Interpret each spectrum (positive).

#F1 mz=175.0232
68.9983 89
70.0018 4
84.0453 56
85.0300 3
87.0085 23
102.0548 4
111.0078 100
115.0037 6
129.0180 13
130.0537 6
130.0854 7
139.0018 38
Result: Losses from the precursor: 2 H2O to 139.0018, CH2O2 to 129.0180, CH2O2 + H2O to 111.0078. [M+H-H2O]+ of C6H8O7; best candidate, uncertain: Citric acid, O=C(O)CC(O)(CC(=O)O)C(=O)O. This ion alone may not settle the call. Eluted at 21 s.

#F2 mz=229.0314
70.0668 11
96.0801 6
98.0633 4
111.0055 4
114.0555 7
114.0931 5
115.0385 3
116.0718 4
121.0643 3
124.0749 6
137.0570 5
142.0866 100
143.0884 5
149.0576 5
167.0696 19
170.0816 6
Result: No confident match or formula. Eluted at 25 s.

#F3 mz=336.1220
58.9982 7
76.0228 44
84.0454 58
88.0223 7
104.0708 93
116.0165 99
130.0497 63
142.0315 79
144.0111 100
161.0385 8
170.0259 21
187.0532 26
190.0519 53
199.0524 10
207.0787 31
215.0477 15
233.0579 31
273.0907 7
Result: Losses from the precursor: C5H7NO3 to 207.0787. Peaks explained: 144.0111 C5H6NO2S+, 116.0165 C4H6NOS+, 104.0708 C4H10NO2+. Likely Glutathione ethyl ester, CCOC(=O)CNC(=O)C(CS)NC(=O)CCC(N)C(=O)O or a close isomer (C12H21N3O6S, [M+H]+). Eluted at 38 s.
Structure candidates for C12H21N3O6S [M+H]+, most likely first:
- Glutathione ethyl ester, CCOC(=O)CNC(=O)C(CS)NC(=O)CCC(N)C(=O)O 0.78
- other 0.22

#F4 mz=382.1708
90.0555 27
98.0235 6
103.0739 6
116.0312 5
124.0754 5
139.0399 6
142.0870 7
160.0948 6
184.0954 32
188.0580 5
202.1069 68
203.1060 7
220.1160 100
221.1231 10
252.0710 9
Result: Losses from the precursor: C6H12O6 to 202.1069. Ion formula C15H28NO10+; adduct and structure open. A better scan would help confirm this. Eluted at 45 s.

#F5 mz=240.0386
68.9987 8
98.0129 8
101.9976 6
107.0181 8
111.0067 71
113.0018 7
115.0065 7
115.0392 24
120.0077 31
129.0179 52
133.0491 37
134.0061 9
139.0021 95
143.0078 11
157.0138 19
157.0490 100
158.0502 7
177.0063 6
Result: Fragments with one fitting formula: 111.0067 C5H3O3+. Eluted at 49 s.

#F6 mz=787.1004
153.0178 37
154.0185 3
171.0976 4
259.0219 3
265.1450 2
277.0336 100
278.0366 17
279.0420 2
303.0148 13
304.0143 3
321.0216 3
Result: Assigned ions: 277.0336 C13H9O7+, 153.0178 C7H5O4+. Likely formula C34H26O22 ([M+H]+, ion C34H27O22+). Likely class: Tannins. Eluted at 115 s.
Structure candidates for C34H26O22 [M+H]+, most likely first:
- Tellimagrandin I, O=C(OC1C(O)OC2COC(=O)c3cc(O)c(O)c(O)c3-c3c(cc(O)c(O)c3O)C(=O)OC2C1OC(=O)c1cc(O)c(O)c(O)c1)c1cc(O)c(O)c(O)c1 0.11
- O=C(OCC1OC(OC(=O)c2cc(O)c(O)c(O)c2)C(O)C2OC(=O)c3cc(O)c(O)c(O)c3-c3c(cc(O)c(O)c3O)C(=O)OC12)c1cc(O)c(O)c(O)c1 0.04
- other 0.85

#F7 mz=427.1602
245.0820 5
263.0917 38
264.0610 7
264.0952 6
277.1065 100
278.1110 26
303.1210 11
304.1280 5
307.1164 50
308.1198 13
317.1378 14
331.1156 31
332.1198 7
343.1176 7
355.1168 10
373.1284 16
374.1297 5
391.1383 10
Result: Losses from the precursor: 2 H2O to 391.1383, 3 H2O to 373.1284. Eluted at 221 s.

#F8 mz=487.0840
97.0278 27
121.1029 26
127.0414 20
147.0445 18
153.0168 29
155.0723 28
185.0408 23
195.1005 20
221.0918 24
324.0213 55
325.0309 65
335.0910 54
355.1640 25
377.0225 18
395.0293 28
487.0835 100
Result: Losses from the precursor: C6H10O5 to 325.0309. Main product ions: 335.0910 C20H15O5+, 325.0309 C15H10NaO7+. Likely formula C21H20O12 ([M+Na]+, ion C21H20NaO12+). Eluted at 230 s.

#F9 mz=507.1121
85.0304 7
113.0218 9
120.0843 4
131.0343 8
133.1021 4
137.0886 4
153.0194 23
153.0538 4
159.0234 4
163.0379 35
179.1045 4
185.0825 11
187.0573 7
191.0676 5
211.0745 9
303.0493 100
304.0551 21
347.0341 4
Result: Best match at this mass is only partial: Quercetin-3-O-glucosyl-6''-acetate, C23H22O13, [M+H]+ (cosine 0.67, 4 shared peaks). Eluted at 257 s.

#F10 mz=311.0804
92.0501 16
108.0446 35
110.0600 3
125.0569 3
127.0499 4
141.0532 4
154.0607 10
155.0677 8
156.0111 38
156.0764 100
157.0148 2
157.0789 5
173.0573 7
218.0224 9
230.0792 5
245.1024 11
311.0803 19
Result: Assigned ions: 156.0764 C6H10N3O2+, 156.0111 C6H6NO2S+, 108.0446 C6H6NO+. [M+H]+ of C12H14N4O4S, probably Sulfadimethoxine, COc1cc(NS(=O)(=O)c2ccc(N)cc2)nc(OC)n1. Likely class: Benzene and substituted derivatives. Eluted at 262 s.
Structure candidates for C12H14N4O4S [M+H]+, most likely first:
- Sulfadimethoxine, COc1cc(NS(=O)(=O)c2ccc(N)cc2)nc(OC)n1 0.79
- sulphamoprine, COc1cc(OC)nc(NS(=O)(=O)c2ccc(N)cc2)n1 0.09
- Sulfadoxine, COc1ncnc(NS(=O)(=O)c2ccc(N)cc2)c1OC 0.05
- other 0.07

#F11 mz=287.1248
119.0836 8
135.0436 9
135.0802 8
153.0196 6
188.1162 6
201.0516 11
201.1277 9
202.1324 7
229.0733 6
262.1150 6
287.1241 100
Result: Fragment formulas: 201.1277 C14H17O+, 201.0516 C10H10NaO3+, 135.0436 C8H7O2+. Ion formula probably C15H20NaO4+. Eluted at 267 s.
Structure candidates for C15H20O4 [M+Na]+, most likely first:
- 6-hydroxy-4-oxopseudoguai-2(3)-en-12,8-olide, CC1CC2OC(=O)C(C)C2C(O)C2(C)C(=O)C=CC12 0.43
- Michelenolide, C=C1C(=O)OC2C1CCC1(C)OC1CCC1(C)OC21 0.08
- Ludovicin A, C=C1C(=O)OC2C1CCC1(C)C(O)CC3OC3(C)C21 0.04
- other 0.45

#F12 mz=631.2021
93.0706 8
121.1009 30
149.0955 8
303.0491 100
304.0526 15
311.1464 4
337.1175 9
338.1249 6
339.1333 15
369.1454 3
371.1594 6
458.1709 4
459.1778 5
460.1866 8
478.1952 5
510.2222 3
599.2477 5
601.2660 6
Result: Fragments: 459.1778 C28H27O6+, 303.0491 C15H11O7+, 149.0955 C10H13O+, 121.1009 C9H13+, 93.0706 C7H9+. Tentatively Cypellogin A, CC(C)(O)C1CC=C(C(=O)OCC2OC(Oc3c(-c4ccc(O)c(O)c4)oc4cc(O)cc(O)c4c3=O)C(O)C(O)C2O)CC1 or a related isomer (C31H34O14, [M+H]+). Likely class: Flavonoids. Eluted at 285 s.

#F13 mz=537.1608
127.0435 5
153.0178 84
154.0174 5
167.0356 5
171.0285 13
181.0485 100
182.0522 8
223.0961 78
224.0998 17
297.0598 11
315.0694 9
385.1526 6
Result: Main product ions: 181.0485 C9H9O4+, 153.0178 C7H5O4+. Likely formula C25H28O13 ([M+H]+, ion C25H29O13+). Eluted at 313 s.
Structure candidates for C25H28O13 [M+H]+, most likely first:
- Cc1c(O)c2c(c(C)c1OC1OC(COC(=O)c3cc(O)c(O)c(O)c3)C(O)C(O)C1O)OC(C)CC2=O (in silico) 0.11
- other 0.89

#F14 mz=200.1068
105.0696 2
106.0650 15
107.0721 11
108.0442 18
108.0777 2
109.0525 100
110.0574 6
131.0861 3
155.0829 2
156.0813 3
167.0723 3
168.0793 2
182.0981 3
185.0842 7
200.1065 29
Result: Fragment formulas: 108.0442 C6H6NO+, 106.0650 C7H8N+. Tentatively 3-(4-methylanilino)phenol, Cc1ccc(Nc2cccc(O)c2)cc1 or a related isomer (C13H13NO, [M+H]+). Eluted at 335 s.

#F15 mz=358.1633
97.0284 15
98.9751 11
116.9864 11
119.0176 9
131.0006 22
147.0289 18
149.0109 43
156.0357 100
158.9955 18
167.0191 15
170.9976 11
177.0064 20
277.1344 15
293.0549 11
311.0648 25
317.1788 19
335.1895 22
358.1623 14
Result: Fragments with one fitting formula: 97.0284 C5H5O2+. Eluted at 380 s.

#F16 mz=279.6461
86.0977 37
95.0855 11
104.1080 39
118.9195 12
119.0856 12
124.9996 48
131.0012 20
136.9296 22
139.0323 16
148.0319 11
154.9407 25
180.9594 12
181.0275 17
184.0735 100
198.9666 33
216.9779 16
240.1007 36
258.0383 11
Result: Unknown. Eluted at 403 s.

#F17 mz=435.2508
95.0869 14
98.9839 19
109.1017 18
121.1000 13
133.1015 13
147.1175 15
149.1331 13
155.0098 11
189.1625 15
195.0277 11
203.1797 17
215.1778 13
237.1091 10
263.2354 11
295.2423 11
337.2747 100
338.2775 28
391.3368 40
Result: Losses from the precursor: H3PO4 to 337.2747. Fragments: 337.2747 C21H37O3+, 203.1797 C15H23+, 109.1017 C8H13+, 98.9839 H4O4P+. A weak lead: LPA 18:2, C21H39O7P, [M+H]+. Eluted at 424 s.

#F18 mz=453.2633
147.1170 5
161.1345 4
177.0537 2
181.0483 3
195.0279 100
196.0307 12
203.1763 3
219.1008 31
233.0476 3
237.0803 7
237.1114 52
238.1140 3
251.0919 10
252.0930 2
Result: Peaks explained: 237.1114 C13H17O4+, 219.1008 C13H15O3+, 195.0279 C9H7O5+. Ion formula probably C28H37O5+. Eluted at 479 s.

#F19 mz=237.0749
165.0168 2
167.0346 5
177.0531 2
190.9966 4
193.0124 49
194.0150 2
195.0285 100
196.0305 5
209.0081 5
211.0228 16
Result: Losses from the precursor: C3H6 to 195.0285. Main product ions: 195.0285 C9H7O5+, 193.0124 C9H5O5+, 167.0346 C8H7O4+. Ion formula probably C12H13O5+. Eluted at 481 s.
Structure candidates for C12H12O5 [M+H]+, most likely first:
- Cc1c(O)c(C=O)c2c(c1O)C(=O)CC(C)O2 (in silico) 0.07
- CC=CC(=O)c1c(O)c(C)c(O)c(C=O)c1O (in silico) 0.06
- other 0.87

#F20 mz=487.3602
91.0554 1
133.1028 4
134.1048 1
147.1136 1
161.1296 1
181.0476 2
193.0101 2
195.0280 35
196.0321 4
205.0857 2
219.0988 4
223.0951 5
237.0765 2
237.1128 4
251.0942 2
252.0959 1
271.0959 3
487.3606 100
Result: Ion formula probably C25H52NaO7+. This ion alone may not settle the call. Eluted at 490 s.

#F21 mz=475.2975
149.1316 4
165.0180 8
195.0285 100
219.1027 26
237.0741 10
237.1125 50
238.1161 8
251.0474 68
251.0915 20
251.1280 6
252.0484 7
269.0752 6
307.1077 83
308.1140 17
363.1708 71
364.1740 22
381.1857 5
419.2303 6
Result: Ion formula probably C28H44O4P+. Eluted at 500 s.

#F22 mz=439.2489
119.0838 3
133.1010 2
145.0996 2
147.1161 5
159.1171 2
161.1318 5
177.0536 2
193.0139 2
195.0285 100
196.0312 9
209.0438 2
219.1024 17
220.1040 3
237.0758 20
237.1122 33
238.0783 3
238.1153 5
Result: Peaks explained: 237.1122 C13H17O4+, 237.0758 C12H13O5+, 195.0285 C9H7O5+. Ion formula probably C27H35O5+. Eluted at 535 s.

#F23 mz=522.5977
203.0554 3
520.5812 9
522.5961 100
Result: Ion formula C36H76N+; adduct and structure open. Eluted at 561 s.

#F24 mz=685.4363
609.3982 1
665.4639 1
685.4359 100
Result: Ion formula probably C42H63NaO4P+. This ion alone may not settle the call. Eluted at 709 s.

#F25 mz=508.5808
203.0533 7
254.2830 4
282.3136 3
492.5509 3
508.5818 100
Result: Main product ions: 492.5509 C34H70N+, 254.2830 C17H36N+. Ion formula C35H74N+; adduct and structure open. Eluted at 712 s.

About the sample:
Source given for the study: food metagenome
Instrument: maXis
Material: Red Guava
Method: dilution 1x
Treatment: raw
Extract: ethanol
Title: GFOP - Food - Plate16 fruit/veg
Tags: Global FoodOmics, GFOP, food, fruit, vegetable, metabolome
